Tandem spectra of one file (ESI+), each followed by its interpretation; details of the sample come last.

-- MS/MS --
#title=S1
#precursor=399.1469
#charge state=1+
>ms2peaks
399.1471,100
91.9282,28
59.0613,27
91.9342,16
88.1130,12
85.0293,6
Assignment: By mass alone: 88.1130 C5H14N+, 85.0293 C4H5O2+, 59.0613 C2H7N2+. Retention 269 s.

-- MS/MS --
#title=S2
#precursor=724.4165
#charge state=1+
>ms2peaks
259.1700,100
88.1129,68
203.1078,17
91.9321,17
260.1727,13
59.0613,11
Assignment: By mass alone: 88.1129 C5H14N+, 59.0613 C2H7N2+. Retention 269 s.

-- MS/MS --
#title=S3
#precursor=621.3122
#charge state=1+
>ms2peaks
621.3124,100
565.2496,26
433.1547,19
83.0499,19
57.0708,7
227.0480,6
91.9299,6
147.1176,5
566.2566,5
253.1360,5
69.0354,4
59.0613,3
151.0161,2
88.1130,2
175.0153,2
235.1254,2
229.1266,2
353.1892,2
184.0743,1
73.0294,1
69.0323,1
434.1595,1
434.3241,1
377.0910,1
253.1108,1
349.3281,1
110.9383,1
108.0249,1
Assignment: Peaks explained: 565.2496 C29H43O7P2+, 433.1547 C19H31O7P2+. Best ion formula, uncertain: C33H51O7P2+. Retention 271 s.
Ranked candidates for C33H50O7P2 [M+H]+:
CC(C)(C)c1ccc(OP2OCC3(CO2)COP(=O)(Oc2ccc(C(C)(C)C)cc2C(C)(C)C)OC3)c(C(C)(C)C)c1, p=0.30
none of these, p=0.70

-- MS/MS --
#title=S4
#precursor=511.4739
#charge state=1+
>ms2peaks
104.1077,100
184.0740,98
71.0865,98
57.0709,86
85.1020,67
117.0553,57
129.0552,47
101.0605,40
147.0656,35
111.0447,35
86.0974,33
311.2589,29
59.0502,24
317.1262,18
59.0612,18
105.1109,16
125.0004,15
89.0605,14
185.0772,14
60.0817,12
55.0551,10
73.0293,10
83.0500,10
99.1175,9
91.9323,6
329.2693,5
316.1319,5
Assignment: By mass alone: 104.1077 C5H14NO+, 71.0865 C5H11+, 57.0709 C4H9+. Retention 273 s.

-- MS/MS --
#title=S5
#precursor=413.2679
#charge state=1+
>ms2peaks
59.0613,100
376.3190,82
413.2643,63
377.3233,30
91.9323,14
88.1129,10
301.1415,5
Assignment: By mass alone: 88.1129 C5H14N+, 59.0613 C2H7N2+. Retention 273 s.

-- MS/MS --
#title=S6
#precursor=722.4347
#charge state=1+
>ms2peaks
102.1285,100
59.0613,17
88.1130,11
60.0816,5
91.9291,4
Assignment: By mass alone: 102.1285 C6H16N+, 88.1130 C5H14N+, 59.0613 C2H7N2+. Retention 273 s.

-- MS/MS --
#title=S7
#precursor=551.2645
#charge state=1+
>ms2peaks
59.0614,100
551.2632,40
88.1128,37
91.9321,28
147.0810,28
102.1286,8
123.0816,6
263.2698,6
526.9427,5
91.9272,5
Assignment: By mass alone: 102.1286 C6H16N+, 88.1128 C5H14N+, 59.0614 C2H7N2+. Retention 273 s.

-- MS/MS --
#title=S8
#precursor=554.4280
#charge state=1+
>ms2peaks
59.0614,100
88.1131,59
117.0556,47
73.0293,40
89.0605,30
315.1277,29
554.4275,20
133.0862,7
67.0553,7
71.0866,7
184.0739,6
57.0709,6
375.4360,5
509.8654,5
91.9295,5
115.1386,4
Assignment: Best ion formula, uncertain: C28H60NO9+. Retention 273 s.

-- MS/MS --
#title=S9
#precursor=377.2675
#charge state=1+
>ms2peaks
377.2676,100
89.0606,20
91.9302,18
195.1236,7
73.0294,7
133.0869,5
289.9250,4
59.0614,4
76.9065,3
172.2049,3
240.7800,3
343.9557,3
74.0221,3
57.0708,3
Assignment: The ion is C21H38NaO4+. Another ion of the same compound would help confirm this. Retention 274 s.

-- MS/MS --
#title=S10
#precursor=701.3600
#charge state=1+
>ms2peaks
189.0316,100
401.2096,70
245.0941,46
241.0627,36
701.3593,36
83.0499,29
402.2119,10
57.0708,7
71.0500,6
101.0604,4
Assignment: Best ion formula, uncertain: C35H59O10P2+. Retention 276 s.
Ranked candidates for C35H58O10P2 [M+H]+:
COP(=O)(OCC(CO)(CO)COP(=O)(OC)Oc1ccc(C(C)(C)C)cc1C(C)(C)C)Oc1ccc(C(C)(C)C)cc1C(C)(C)C (in silico), p=0.14
none of these, p=0.86

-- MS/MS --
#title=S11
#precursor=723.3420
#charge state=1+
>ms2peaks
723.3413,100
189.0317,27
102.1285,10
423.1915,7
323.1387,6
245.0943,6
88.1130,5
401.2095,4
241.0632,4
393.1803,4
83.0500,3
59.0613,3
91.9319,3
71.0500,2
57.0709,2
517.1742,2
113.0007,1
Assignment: C35H58NaO10P2+; most likely C35H58O10P2 as [M+Na]+. No structure assigned. Another ion of the same compound would help confirm this. Retention 276 s.

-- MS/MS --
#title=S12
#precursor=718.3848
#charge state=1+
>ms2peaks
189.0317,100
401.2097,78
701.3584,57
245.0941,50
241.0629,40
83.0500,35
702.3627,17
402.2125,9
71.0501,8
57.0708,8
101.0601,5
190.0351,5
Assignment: C35H62NO10P2+; most likely C35H58O10P2 as [M+NH4]+. No structure assigned. Retention 277 s.
Ranked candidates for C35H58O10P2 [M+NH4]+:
COP(=O)(OCC(CO)(CO)COP(=O)(OC)Oc1ccc(C(C)(C)C)cc1C(C)(C)C)Oc1ccc(C(C)(C)C)cc1C(C)(C)C (in silico), p=0.13
none of these, p=0.87

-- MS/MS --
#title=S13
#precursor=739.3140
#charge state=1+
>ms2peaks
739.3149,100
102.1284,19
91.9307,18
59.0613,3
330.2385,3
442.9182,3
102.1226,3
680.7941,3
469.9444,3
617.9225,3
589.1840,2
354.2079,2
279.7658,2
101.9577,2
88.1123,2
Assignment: Best ion formula, uncertain: C35H58KO10P2+. Another ion of the same compound would help confirm this. Retention 278 s.

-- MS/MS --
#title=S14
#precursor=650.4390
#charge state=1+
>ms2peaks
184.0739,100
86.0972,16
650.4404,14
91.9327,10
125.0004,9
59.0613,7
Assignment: Assigned ions: 125.0004 C2H6O4P+, 86.0972 C5H12N+. Tentatively the lipid PC 25:1;O (C33H65NO9P, [M]+). Retention 278 s.

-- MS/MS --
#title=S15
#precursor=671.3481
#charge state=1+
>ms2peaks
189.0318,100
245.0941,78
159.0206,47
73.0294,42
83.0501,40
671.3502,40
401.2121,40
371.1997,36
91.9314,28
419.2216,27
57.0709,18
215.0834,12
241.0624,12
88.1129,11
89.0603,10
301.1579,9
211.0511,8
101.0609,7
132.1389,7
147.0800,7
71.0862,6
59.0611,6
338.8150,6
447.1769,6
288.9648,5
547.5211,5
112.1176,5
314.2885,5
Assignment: Ranked ion formulas (unconfirmed): C41H48N2NaO5+ 0.11. By mass alone: 88.1129 C5H14N+, 73.0294 C3H5O2+, 57.0709 C4H9+. Retention 278 s.

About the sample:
Sample origin: Homo sapiens
Instrument: Q-Exactive
Preparation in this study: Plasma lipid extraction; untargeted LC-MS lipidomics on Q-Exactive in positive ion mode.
Clinical group: early-stage lung cancer
Material: plasma
Method: positive mode LC-MS, Q-Exactive
Data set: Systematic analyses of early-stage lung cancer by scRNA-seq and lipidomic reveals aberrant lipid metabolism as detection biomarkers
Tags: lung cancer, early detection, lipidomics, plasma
